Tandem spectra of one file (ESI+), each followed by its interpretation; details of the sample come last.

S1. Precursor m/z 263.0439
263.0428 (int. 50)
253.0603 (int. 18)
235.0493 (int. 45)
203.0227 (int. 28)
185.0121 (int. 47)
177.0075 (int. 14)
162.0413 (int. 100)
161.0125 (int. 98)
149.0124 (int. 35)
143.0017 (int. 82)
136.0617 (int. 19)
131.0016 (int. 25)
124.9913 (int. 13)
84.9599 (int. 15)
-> Reads as metal adduct ion. (p = 0.86). It comes off at 1.0 min.

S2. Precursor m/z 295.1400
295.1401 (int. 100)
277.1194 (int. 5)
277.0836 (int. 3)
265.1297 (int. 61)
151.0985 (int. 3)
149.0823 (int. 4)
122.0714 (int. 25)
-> Best ion formula, uncertain: C13H19N4O4+. (p = 0.53). It comes off at 1.2 min.
Fragment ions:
  122.0714: C6H8N3+
  149.0823: C7H9N4+
  151.0985: C7H11N4+
  265.1297: C12H17N4O3+ (loss of CH2O)
  295.1401: precursor

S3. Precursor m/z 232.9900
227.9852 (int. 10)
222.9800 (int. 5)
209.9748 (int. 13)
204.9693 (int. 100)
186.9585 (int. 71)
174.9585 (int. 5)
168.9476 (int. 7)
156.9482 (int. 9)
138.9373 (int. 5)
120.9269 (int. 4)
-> Reads as inorganic or metal-containing ion. (p = 0.80). It comes off at 0.7 min.

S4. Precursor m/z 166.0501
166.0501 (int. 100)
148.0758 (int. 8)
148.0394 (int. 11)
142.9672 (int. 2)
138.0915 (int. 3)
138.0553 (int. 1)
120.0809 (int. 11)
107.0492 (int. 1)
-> Best ion formula, uncertain: C8H8NO3+. It comes off at 0.9 min.

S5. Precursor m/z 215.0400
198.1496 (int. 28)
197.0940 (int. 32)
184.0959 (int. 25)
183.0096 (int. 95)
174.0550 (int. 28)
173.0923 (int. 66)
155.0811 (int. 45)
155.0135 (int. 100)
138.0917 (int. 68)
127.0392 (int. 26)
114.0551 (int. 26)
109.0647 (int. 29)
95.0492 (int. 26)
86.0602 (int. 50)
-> Unknown. It comes off at 1.0 min.

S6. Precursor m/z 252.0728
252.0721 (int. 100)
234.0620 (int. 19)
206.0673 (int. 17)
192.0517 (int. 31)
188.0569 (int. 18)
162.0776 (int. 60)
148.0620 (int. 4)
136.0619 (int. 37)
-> Likely 2-(9H-purin-6-ylamino)butanedioic acid, O=C(O)CC(Nc1ncnc2[nH]cnc12)C(=O)O (C9H9N5O4, [M+H]+). Likely class: Carboxylic acids and derivatives. (p = 0.71). It comes off at 0.9 min.
Possible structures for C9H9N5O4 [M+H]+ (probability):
  2-(9H-purin-6-ylamino)butanedioic acid, O=C(O)CC(Nc1ncnc2[nH]cnc12)C(=O)O (0.71)
  none of these (0.29)
Fragment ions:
  136.0619: C5H6N5+ protonated adenine
  148.0620: C6H6N5+
  162.0776: C7H8N5+ (loss of C2H2O4)
  188.0569: C8H6N5O+ (loss of CH2O2 + H2O)
  192.0517: C7H6N5O2+ from *C(Nc1ncnc2[nH]cnc12)C(=O)O
  206.0673: C8H8N5O2+ (loss of CH2O2)
  234.0620: C9H8N5O3+ (loss of H2O)
  252.0721: precursor

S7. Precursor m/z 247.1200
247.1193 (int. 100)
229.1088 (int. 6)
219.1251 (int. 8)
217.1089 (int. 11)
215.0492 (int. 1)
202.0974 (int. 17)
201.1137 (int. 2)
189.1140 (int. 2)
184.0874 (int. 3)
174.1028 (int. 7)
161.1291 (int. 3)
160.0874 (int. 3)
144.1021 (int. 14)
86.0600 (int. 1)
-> C12H15N4O2+; most likely C12H14N4O2 as [M+H]+. No structure assigned. (p = 0.82). It comes off at 1.1 min.
Fragment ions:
  86.0600: C4H8NO+
  160.0874: C9H10N3+ (loss of C3H5NO2)
  174.1028: C10H12N3+ (loss of C2H3NO2)
  184.0874: C11H10N3+ (loss of CH5NO2)
  189.1140: C10H13N4+ (loss of C2H2O2)
  201.1137: C11H13N4+ (loss of CH2O2)
  202.0974: C11H12N3O+ (loss of CH3NO)
  217.1089: C11H13N4O+ (loss of CH2O)
  219.1251: C11H15N4O+ (loss of CO)
  229.1088: C12H13N4O+ (loss of H2O)
  247.1193: precursor

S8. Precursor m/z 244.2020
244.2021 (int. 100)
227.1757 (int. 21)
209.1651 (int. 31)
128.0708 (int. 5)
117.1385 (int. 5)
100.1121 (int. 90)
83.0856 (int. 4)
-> [M+H]+ of C12H25N3O2; best candidate, uncertain: N'-(6-aminohexyl)hexanediamide, NCCCCCCNC(=O)CCCCC(N)=O. (p = 0.52). It comes off at 1.0 min.
Possible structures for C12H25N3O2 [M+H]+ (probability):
  N'-(6-aminohexyl)hexanediamide, NCCCCCCNC(=O)CCCCC(N)=O (0.52)
  none of these (0.48)
Fragment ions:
  83.0856: C6H11+
  100.1121: C6H14N+
  117.1385: C6H17N2+
  128.0708: C6H10NO2+
  209.1651: C12H21N2O+ (loss of H2O + NH3)
  227.1757: C12H23N2O2+ (loss of NH3)
  244.2021: precursor

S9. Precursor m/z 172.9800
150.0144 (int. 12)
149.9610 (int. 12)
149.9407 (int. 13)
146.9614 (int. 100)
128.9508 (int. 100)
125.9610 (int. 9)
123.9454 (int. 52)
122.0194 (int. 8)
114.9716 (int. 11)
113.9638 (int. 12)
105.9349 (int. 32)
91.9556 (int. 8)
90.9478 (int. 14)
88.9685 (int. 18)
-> Reads as inorganic or metal-containing ion. (p = 0.80). It comes off at 0.8 min.

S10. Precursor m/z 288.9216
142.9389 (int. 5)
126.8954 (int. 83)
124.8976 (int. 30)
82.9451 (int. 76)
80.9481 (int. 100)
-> Reads as inorganic or metal-containing ion. (p = 0.80). It comes off at 0.6 min.

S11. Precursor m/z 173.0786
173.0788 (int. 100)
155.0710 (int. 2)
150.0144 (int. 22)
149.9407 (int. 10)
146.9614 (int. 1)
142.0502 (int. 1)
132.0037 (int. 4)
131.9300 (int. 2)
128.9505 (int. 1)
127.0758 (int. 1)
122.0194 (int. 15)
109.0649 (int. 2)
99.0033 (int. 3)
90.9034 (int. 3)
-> Best ion formula, uncertain: C6H14NaO4+. A better scan would help confirm this. It comes off at 1.1 min.

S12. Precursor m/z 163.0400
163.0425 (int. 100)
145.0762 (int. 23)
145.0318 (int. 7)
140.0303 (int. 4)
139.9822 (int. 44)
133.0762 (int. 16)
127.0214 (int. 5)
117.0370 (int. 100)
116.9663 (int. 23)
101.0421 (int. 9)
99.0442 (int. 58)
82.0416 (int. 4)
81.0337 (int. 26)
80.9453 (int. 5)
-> C6H11O3S+; most likely C6H10O3S as [M+H]+. No structure assigned. (p = 0.83). It comes off at 1.1 min.
Fragment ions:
  81.0337: C5H5O+ (loss of CH6O2S)
  99.0442: C5H7O2+ (loss of CH4OS)
  101.0421: C5H9S+ (loss of CH2O3)
  117.0370: C5H9OS+ (loss of CH2O2)
  127.0214: C6H7OS+ (loss of 2 H2O)
  145.0318: C6H9O2S+ (loss of H2O)
  163.0425: precursor

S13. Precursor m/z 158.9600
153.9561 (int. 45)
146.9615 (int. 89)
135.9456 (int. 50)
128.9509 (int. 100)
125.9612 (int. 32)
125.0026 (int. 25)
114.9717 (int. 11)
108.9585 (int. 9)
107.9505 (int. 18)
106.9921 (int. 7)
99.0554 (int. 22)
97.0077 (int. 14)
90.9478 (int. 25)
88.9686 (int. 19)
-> Reads as inorganic or metal-containing ion. (p = 0.80). It comes off at 1.1 min.

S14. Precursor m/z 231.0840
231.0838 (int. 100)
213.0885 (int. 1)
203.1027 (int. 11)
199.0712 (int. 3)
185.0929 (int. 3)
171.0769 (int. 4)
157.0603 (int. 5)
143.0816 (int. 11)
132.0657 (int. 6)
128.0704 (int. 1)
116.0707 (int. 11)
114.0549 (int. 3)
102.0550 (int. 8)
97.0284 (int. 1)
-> Best ion formula, uncertain: C8H16NaO6+. It comes off at 0.8 min.

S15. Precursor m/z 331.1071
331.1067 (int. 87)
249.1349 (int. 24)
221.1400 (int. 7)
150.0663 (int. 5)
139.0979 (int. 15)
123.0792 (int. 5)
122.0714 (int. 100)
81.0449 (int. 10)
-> Best ion formula, uncertain: C12H19N4O5S+. (p = 0.69). It comes off at 0.9 min.
Possible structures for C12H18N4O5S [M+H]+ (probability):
  CC(=C(CCO)S(=O)(=O)O)N(C=O)Cc1cnc(C)nc1N (0.13)
  none of these (0.87)
Fragment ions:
  81.0449: C4H5N2+
  122.0714: C6H8N3+
  139.0979: C6H11N4+
  150.0663: C7H8N3O+
  221.1400: C11H17N4O+
  249.1349: C12H17N4O2+ (loss of H2O3S)
  331.1067: precursor

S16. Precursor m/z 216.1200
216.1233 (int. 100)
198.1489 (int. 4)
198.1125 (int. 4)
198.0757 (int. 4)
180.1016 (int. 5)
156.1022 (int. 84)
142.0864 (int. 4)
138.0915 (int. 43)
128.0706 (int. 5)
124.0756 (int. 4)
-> No annotation. It comes off at 1.1 min.

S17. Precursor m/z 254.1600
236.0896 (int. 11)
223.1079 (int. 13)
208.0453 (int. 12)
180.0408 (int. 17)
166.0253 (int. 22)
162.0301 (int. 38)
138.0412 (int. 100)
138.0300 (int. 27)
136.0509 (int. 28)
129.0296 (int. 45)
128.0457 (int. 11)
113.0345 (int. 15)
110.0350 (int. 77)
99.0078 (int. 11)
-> Best ion formula, uncertain: C10H24NO6+. The call may need more than this one scan. It comes off at 0.9 min.

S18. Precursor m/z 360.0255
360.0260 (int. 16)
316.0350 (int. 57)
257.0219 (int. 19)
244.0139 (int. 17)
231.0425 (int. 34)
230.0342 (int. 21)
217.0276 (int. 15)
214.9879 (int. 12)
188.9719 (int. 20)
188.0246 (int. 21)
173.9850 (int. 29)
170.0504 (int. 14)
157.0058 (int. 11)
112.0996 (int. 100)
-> Reads as iron adduct ion (FeC11H16N2O8+). (p = 0.77). It comes off at 0.9 min.

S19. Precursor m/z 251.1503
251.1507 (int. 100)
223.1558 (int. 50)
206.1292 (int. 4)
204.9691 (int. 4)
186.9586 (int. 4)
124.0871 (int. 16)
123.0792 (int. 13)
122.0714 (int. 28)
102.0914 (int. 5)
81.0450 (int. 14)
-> C12H19N4O2+; most likely C12H18N4O2 as [M+H]+. No structure assigned. (p = 0.76). It comes off at 0.7 min.
Possible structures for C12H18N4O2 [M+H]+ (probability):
  CC(=CCCO)N(C=O)Cc1cnc(C)nc1N (0.20)
  CCC(=O)C(C)N(C=O)Cc1cnc(C)nc1N (in silico) (0.06)
  none of these (0.74)
Fragment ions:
  81.0450: C4H5N2+
  102.0914: C5H12NO+
  122.0714: C6H8N3+
  123.0792: C6H9N3+•
  124.0871: C6H10N3+
  206.1292: C11H16N3O+ (loss of CH3NO)
  223.1558: C11H19N4O+ (loss of CO)
  251.1507: precursor

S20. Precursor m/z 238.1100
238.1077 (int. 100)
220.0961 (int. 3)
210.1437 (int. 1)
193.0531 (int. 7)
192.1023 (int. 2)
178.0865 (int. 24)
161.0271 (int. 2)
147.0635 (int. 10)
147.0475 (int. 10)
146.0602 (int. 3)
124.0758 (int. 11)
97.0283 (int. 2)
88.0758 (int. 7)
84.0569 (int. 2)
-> C12H16NO4+; most likely C12H15NO4 as [M+H]+. No structure assigned. (p = 0.71). It comes off at 1.0 min.
Fragment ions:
  88.0758: C4H10NO+
  97.0283: C5H5O2+
  124.0758: C7H10NO+
  146.0602: C9H8NO+ (loss of C3H8O3)
  178.0865: C10H12NO2+ (loss of C2H4O2)
  192.1023: C11H14NO2+ (loss of CH2O2)
  220.0961: C12H14NO3+ (loss of H2O)
  238.1077: precursor

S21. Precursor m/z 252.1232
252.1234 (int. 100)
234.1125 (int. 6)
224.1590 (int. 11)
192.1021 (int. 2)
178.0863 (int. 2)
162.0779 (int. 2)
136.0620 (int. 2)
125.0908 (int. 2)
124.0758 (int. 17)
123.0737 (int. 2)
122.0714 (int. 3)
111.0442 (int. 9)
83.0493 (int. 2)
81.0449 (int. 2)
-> C13H18NO4+; most likely C13H17NO4 as [M+H]+. No structure assigned. (p = 0.75). It comes off at 0.7 min.
Fragment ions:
  83.0493: C5H7O+
  111.0442: C6H7O2+
  124.0758: C7H10NO+
  178.0863: C10H12NO2+ (loss of C3H6O2)
  192.1021: C11H14NO2+ (loss of C2H4O2)
  234.1125: C13H16NO3+ (loss of H2O)
  252.1234: precursor

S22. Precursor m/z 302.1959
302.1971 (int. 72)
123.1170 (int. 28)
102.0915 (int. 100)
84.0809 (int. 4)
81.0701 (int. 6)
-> [M+H]+ of C15H27NO5; a weak lead is CC1(C)CC(OC(=O)CCC(=O)O)CC(C)(C)N1CCO or something close to it. (p = 0.52). It comes off at 0.7 min.
Possible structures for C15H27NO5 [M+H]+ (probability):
  CC1(C)CC(OC(=O)CCC(=O)O)CC(C)(C)N1CCO (0.38)
  CC1(C)CC(O)CC(C)(C)N1CCOC(=O)CCC(=O)O (0.05)
  CCON1C(C)(C)CC(OC(=O)CCC(=O)O)CC1(C)C (0.04)
  CC(O)N1C(C)(C)CC(OC(=O)CCC(=O)O)CC1(C)C (0.03)
  none of these (0.50)
Fragment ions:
  81.0701: C6H9+
  84.0809: C5H10N+
  102.0915: C5H12NO+
  123.1170: C9H15+
  302.1971: precursor

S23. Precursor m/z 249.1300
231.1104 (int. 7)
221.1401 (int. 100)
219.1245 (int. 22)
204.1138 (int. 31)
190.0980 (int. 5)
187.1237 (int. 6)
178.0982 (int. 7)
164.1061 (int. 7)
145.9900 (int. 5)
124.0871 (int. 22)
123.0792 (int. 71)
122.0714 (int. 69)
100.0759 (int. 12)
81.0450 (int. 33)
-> Not annotated. It comes off at 0.7 min.

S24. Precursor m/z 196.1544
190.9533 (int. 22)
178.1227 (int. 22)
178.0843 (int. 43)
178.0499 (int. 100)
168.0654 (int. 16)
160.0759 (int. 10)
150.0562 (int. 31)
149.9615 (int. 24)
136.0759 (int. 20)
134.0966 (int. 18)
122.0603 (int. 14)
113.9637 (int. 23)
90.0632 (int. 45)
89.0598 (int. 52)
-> Best ion formula, uncertain: C8H22NO4+. The call may need more than this one scan. It comes off at 1.0 min.

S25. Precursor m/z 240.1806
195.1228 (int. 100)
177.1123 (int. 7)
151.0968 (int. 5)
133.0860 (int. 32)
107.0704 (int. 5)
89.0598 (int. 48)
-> Likely 3,6,9,12-Tetraoxatetradecan-1-ol, CCOCCOCCOCCOCCO (C10H22O5, [M+NH4]+). Likely class: Organooxygen compounds. (p = 0.73). It comes off at 1.4 min.
Possible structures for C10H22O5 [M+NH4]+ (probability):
  3,6,9,12-Tetraoxatetradecan-1-ol, CCOCCOCCOCCOCCO (0.73)
  none of these (0.27)
Fragment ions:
  89.0598: C4H9O2+
  107.0704: C4H11O3+ from *OCCOCCO
  151.0968: C6H15O4+ from *OCCOCCOCCO
  177.1123: C8H17O4+ (loss of C2H9NO)
  195.1228: C8H19O5+ (loss of C2H7N)

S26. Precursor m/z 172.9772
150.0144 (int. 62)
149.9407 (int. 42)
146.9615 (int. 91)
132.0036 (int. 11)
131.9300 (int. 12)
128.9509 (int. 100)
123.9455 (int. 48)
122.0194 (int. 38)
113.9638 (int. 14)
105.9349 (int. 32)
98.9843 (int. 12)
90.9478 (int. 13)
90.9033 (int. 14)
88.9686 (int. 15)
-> Reads as inorganic or metal-containing ion. (p = 0.80). It comes off at 0.7 min.

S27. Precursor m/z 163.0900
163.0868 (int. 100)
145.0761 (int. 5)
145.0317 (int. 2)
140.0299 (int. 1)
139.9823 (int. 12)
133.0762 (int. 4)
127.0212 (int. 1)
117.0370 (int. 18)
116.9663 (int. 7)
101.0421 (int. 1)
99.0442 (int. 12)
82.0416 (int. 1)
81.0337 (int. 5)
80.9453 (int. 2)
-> Not annotated. It comes off at 1.1 min.

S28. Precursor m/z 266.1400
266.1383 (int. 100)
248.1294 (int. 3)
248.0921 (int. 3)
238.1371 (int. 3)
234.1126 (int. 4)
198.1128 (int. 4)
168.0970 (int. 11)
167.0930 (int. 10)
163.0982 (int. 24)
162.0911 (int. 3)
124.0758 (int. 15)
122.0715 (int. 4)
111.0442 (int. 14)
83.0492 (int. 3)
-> Best ion formula, uncertain: C14H20NO4+. The call may need more than this one scan. It comes off at 0.7 min.

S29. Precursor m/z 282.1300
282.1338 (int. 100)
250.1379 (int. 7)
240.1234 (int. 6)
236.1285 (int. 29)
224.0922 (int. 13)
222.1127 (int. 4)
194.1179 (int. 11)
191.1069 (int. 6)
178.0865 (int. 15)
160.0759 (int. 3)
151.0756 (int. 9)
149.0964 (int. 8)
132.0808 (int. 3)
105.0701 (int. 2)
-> By mass alone: 132.0808 C9H10N+, 105.0701 C8H9+. It comes off at 0.7 min.

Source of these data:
Species: Pseudo-nitzschia delicatissima
Mass spectrometer: Q-Exactive
Study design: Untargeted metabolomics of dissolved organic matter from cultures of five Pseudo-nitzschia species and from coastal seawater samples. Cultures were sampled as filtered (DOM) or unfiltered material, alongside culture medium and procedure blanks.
Material: culture dissolved organic matter
Extract: filtered (DOM)
Study: Pseudonitzschia Metabolomes
MassIVE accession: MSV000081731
